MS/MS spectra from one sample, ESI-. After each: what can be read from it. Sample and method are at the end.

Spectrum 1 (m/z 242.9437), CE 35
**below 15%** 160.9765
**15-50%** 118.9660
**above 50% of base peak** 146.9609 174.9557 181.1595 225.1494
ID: Reads as inorganic or metal-containing ion. This scan alone may not settle the call. (p = 0.78) The spectrum may be mixed. Observed at 583 s.

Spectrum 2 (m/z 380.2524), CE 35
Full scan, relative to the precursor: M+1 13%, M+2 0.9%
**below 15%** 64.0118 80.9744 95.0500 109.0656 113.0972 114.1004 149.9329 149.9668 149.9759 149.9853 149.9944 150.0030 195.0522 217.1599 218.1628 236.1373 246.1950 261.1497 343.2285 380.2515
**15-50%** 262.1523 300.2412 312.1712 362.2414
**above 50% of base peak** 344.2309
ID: Composition C22H35O5-; not identified further. What was isolated is the M+1 isotope of that ion. Observed at 583 s.

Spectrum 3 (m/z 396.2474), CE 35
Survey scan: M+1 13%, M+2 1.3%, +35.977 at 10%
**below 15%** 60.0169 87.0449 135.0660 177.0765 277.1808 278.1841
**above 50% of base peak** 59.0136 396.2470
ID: Tentatively CC(C)(C)c1cc(CCC(=O)OCC(CO)(CO)CO)cc(C(C)(C)C)c1O (C22H36O6, [M-H]-). What was isolated is the M+1 isotope of that ion. (p = 0.68). Observed at 584 s.

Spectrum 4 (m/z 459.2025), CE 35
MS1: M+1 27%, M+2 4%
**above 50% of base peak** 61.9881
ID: Tentative composition C25H31O8-. This scan alone may not settle the call. Much of the strong signal is not assigned to this ion. Observed at 584 s.

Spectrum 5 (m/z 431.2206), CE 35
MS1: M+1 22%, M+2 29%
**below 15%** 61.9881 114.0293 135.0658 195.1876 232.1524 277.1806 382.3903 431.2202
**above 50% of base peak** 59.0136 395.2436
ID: Tentatively CC(C)(C)c1cc(CCC(=O)OCC(CO)(CO)CO)cc(C(C)(C)C)c1O (C22H36O6, [M+Cl]-). (p = 0.61). Observed at 584 s.
Fragment ions: 59.0136 C2H3O2- | 135.0658 C5H11O4- | 277.1806 C17H25O3- | 395.2436 C22H35O6- (HCl lost) | 431.2202 precursor
Ranked candidates for C22H36O6 [M+Cl]-: CC(C)(C)c1cc(CCC(=O)OCC(CO)(CO)CO)cc(C(C)(C)C)c1O 61% | CCCCc1cc(CCC(=O)OCC(CO)(CO)CO)cc(CCCC)c1O 6% | something else 33%

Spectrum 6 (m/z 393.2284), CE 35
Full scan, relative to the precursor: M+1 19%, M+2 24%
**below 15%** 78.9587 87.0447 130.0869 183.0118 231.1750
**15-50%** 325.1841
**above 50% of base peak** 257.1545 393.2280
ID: Likely formula C22H34O6 ([M-H]-, ion C22H33O6-). (p = 0.75). Observed at 585 s.
Fragment ions: 87.0447 C4H7O2- | 231.1750 C16H23O- | 257.1545 C17H21O2- | 393.2280 precursor
Ranked candidates for C22H34O6 [M-H]-: CC(C)(C)c1cc(C=CC(=O)OCC(CO)(CO)CO)cc(C(C)(C)C)c1O (in silico) 20% | something else 80%

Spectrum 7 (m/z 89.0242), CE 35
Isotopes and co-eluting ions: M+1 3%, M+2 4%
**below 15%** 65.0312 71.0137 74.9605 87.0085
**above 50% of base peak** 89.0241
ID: Composition C3H5O3-; not identified further. May be an in-source fragment. Observed at 586 s.

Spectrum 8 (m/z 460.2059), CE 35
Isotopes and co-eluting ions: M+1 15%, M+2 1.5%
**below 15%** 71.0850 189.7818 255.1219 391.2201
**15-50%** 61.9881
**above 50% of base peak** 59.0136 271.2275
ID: Tentative composition C25H31O8-. What was isolated is the M+1 isotope of that ion. Observed at 586 s.

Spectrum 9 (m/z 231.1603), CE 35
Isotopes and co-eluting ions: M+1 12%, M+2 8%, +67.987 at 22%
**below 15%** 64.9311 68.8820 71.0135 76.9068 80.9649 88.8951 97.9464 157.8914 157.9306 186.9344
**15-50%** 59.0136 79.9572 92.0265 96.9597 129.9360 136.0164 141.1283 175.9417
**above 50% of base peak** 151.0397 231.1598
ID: Tentative composition C12H23O4-. This scan alone may not settle the call. Much of the strong signal is not assigned to this ion. Observed at 586 s.

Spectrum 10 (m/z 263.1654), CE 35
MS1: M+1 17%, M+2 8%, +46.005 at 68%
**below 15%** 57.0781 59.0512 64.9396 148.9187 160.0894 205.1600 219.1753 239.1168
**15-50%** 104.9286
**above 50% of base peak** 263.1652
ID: Composition C16H23O3-; not identified further. May be an in-source fragment. Observed at 586 s.

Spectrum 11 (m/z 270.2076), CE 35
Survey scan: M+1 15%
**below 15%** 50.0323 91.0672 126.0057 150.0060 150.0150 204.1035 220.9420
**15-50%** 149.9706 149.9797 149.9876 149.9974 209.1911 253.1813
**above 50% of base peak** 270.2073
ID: Likely formula C15H29NO3 ([M-H]-, ion C15H28NO3-). Much of the strong signal is not assigned to this ion. Observed at 587 s.

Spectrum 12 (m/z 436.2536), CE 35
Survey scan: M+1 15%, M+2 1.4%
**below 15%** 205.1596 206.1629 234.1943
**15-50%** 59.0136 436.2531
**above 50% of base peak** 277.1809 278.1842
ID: Likely formula C23H36N2O6 ([M-H]-, ion C23H35N2O6-). Class: Carboxylic acids and derivatives. What was isolated is the M+1 isotope of that ion. (p = 0.90). Observed at 587 s.

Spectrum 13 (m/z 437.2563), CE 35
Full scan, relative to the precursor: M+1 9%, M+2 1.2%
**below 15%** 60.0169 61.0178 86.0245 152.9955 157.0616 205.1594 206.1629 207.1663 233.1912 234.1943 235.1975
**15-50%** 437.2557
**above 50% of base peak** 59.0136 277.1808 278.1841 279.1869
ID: No formula scored well. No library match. Observed at 588 s.

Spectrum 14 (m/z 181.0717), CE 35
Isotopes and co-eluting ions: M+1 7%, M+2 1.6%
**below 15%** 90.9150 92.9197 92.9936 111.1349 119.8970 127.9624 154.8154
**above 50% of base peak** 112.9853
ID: Tentative composition C6H13O6-. Much of the strong signal is not assigned to this ion. Observed at 588 s.

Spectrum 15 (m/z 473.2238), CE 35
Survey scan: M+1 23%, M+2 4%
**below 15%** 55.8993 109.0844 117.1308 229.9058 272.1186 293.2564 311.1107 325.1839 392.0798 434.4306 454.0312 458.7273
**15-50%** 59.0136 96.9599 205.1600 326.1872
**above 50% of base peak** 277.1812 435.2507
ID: Tentative composition C23H36ClN2O6-. What was isolated is the M+2 isotope of that ion. Observed at 590 s.

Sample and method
Organism or sample type: Homo sapiens
Acquired on: Thermo Fusion Tribrid Orbitrap
Study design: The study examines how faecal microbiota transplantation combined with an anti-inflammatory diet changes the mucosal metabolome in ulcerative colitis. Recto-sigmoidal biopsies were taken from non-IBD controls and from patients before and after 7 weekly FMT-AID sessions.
This injection: treatment: before FMT-AID; material: colon biopsy; clinical group: ulcerative colitis; factor: Pre-FMT; sample source: Biopsy
Data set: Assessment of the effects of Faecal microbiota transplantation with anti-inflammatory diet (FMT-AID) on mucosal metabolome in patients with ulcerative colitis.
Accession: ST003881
